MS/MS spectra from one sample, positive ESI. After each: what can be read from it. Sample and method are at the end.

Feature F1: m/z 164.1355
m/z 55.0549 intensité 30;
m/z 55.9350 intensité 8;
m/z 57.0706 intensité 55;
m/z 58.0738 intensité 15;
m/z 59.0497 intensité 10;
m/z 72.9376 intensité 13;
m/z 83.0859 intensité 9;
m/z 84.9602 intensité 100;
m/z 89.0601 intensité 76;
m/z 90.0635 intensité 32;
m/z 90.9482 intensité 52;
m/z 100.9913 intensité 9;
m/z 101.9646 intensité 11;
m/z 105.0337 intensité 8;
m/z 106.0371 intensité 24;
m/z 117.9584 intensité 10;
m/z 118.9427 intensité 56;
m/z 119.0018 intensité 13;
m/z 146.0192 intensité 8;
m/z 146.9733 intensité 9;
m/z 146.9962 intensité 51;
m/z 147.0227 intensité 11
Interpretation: No confident formula. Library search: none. Retention time: 0.5 min.

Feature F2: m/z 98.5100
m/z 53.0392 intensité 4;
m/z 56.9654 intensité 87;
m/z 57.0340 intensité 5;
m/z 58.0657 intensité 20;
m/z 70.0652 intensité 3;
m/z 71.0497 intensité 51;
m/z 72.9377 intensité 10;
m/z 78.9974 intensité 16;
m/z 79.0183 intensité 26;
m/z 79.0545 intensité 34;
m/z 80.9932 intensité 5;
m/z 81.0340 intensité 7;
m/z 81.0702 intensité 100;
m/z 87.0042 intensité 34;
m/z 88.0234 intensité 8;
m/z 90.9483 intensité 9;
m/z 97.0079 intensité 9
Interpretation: No confident formula. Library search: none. Retention time: 0.8 min.

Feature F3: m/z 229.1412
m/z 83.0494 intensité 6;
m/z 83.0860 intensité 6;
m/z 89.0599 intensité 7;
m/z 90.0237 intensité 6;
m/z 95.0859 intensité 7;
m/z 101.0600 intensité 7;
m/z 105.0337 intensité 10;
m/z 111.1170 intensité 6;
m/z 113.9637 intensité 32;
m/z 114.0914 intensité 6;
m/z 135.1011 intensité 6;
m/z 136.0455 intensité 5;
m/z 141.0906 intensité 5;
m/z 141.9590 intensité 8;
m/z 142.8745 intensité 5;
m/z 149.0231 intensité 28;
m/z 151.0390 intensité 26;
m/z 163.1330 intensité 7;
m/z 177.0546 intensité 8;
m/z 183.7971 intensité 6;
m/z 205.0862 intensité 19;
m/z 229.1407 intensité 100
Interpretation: Tentative composition C10H22NaO4+. Another ion of the same compound would help confirm this. Retention time: 0.3 min.

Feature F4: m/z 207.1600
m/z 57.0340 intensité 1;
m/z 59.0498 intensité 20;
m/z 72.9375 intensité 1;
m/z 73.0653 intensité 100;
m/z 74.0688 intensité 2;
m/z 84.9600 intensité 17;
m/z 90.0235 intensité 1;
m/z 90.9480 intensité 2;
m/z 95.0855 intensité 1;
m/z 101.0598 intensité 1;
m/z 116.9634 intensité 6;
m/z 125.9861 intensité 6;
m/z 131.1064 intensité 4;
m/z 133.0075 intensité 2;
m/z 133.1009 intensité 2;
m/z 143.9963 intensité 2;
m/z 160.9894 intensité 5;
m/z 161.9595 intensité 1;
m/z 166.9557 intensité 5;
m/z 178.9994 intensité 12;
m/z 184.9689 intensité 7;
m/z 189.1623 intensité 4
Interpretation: By mass alone: 73.0653 C4H9O+, 59.0498 C3H7O+. No confident formula. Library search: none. Retention time: 0.2 min.

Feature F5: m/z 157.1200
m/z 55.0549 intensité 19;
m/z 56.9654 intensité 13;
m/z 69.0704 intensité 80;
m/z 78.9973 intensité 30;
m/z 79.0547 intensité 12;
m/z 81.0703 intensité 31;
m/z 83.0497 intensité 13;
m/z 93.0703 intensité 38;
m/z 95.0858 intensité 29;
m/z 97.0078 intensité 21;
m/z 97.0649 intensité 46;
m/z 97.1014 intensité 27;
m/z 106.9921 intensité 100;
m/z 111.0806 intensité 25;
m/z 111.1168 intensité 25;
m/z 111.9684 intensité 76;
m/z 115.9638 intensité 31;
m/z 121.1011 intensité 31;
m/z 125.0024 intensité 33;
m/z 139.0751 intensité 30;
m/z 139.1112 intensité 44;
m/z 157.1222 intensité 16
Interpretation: Composition C9H17O2+; not identified further. Estimated probability 0.92. Retention time: 0.9 min.
Fragment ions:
  55.0549 C4H7+
  69.0704 C5H9+ loss of C4H8O2
  79.0547 C6H7+ loss of C3H10O2
  81.0703 C6H9+ loss of C3H8O2
  83.0497 C5H7O+ loss of C4H10O
  93.0703 C7H9+ loss of C2H8O2
  95.0858 C7H11+ loss of C2H6O2
  97.0649 C6H9O+ loss of C3H8O
  97.1014 C7H13+ loss of C2H4O2
  111.0806 C7H11O+ loss of C2H6O
  111.1168 C8H15+ loss of CH2O2
  121.1011 C9H13+ loss of 2 H2O
  139.1112 C9H15O+ loss of H2O
  157.1222 precursor

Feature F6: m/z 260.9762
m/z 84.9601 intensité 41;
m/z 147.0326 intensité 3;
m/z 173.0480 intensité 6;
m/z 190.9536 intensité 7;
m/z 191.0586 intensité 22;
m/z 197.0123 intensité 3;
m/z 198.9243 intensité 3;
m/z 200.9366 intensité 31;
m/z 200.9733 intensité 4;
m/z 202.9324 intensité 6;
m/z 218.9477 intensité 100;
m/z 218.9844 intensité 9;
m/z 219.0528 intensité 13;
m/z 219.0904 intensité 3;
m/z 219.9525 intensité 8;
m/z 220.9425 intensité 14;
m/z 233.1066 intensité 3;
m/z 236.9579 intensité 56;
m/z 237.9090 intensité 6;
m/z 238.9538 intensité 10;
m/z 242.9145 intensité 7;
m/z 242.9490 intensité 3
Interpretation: Reads as inorganic or metal-containing ion. Estimated probability 0.80. Retention time: 1.2 min.

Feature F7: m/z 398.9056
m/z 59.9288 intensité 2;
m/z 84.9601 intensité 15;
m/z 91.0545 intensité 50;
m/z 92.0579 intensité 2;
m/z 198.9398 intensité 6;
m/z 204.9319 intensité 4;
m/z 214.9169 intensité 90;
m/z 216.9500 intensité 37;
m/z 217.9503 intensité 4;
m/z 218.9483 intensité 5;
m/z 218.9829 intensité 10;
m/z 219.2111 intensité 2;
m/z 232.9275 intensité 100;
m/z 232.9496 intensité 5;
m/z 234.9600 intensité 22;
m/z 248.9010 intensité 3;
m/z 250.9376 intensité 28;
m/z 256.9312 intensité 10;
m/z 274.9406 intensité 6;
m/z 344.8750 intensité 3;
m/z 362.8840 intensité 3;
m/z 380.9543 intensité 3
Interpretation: Reads as inorganic or metal-containing ion. Estimated probability 0.80. Retention time: 1.1 min.

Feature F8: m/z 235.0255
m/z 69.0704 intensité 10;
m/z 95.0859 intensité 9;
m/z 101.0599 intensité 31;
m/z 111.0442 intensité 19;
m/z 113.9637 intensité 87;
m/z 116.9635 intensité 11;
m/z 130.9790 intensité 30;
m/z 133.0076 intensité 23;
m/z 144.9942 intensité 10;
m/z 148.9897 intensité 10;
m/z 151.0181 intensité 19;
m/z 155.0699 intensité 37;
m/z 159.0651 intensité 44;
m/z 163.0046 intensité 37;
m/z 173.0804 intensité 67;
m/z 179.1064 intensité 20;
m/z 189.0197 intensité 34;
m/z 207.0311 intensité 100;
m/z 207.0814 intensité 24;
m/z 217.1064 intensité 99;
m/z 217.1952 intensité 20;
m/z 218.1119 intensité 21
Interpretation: Reads as iron adduct ion (FeC7H15O5+). Estimated probability 0.90. Retention time: 0.3 min.

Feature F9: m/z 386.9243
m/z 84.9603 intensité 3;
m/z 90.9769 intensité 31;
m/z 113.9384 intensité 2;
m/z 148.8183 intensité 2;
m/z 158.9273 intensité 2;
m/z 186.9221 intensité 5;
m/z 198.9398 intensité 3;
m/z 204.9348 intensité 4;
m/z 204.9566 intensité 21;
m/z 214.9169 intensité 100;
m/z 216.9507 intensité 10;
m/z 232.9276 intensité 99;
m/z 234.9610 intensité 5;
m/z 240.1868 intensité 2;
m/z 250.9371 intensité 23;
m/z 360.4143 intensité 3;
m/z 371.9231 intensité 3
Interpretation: Reads as inorganic or metal-containing ion. Estimated probability 0.80. Retention time: 1.3 min.

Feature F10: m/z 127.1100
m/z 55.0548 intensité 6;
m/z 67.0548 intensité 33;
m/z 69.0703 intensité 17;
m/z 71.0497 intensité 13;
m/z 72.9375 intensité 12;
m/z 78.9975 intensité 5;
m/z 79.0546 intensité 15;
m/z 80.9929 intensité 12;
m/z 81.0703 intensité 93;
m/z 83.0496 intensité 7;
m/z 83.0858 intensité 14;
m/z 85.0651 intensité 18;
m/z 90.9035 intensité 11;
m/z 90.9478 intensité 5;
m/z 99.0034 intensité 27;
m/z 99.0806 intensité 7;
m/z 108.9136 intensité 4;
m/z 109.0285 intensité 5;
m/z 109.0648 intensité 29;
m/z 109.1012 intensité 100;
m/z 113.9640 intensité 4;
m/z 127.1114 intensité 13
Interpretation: Ion C8H15O+, likely [M+H]+ of C8H14O; structure open. Estimated probability 0.76. Retention time: 0.9 min.
Fragment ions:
  55.0548 C4H7+ loss of C4H8O
  67.0548 C5H7+ loss of C3H8O
  69.0703 C5H9+ loss of C3H6O
  71.0497 C4H7O+ loss of C4H8
  79.0546 C6H7+ loss of C2H8O
  81.0703 C6H9+ loss of C2H6O
  83.0496 C5H7O+ loss of C3H8
  83.0858 C6H11+ loss of C2H4O
  85.0651 C5H9O+ loss of C3H6
  99.0806 C6H11O+ loss of C2H4
  109.1012 C8H13+ loss of H2O
  127.1114 precursor

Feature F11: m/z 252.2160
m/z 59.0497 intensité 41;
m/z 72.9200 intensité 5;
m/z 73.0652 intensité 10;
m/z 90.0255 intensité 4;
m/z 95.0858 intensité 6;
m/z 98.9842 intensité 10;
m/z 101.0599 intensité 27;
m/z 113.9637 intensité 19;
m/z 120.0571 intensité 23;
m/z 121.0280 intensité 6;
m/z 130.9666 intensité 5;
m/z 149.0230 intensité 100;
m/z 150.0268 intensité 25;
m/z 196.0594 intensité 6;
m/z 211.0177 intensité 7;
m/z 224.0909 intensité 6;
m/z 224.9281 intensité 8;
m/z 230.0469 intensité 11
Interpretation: No confident formula. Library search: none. Retention time: 0.8 min.

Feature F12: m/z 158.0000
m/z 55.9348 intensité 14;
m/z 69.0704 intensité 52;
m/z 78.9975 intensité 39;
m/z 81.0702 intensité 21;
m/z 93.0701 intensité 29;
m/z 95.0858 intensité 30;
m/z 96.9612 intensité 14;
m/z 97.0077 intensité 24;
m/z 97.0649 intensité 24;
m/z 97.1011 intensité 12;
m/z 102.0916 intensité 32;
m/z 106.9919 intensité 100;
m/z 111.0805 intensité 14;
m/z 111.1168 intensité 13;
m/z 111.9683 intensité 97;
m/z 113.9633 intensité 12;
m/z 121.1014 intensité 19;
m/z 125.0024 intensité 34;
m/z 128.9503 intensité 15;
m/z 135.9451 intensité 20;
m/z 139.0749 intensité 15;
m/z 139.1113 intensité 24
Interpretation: No confident formula. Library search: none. Retention time: 0.9 min.

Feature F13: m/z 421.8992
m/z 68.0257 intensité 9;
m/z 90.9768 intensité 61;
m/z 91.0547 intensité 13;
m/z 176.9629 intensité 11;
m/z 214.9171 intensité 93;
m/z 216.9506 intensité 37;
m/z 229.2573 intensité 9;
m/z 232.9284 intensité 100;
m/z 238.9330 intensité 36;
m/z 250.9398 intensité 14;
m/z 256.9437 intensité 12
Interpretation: Reads as inorganic or metal-containing ion. Estimated probability 0.65. Retention time: 1.3 min.

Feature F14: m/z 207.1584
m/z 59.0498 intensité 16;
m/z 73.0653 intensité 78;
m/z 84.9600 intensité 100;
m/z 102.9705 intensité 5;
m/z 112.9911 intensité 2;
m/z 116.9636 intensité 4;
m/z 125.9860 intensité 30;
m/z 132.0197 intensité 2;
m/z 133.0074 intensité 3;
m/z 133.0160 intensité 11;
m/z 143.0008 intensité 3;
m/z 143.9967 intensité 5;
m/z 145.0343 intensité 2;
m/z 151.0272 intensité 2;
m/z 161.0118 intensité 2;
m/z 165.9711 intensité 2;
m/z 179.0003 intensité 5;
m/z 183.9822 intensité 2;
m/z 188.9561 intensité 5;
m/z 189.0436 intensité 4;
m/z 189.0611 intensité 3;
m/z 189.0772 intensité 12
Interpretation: Ion C10H23O4+, likely [M+H]+ of C10H22O4; structure open. Much of the strong signal is not assigned to this ion. Retention time: 1.1 min.

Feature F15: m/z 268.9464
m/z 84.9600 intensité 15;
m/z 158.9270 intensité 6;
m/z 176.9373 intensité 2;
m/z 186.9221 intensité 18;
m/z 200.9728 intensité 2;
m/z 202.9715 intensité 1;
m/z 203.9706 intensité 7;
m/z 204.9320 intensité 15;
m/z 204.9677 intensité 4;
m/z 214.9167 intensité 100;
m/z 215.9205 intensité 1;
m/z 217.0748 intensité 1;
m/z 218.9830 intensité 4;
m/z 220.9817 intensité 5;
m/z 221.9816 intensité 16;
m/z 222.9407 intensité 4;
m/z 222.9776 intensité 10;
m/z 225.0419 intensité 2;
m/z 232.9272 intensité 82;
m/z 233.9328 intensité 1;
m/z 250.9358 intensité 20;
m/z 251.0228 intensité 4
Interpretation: Reads as inorganic or metal-containing ion. Estimated probability 0.80. Retention time: 1.2 min.

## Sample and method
The study covers: Bacteria, Fungi
MS platform: Q Exactive Plus
Material: building material coupon swab
Setting: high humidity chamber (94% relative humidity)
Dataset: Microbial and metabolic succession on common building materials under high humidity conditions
Tags: metabolomics, built environment
Accession: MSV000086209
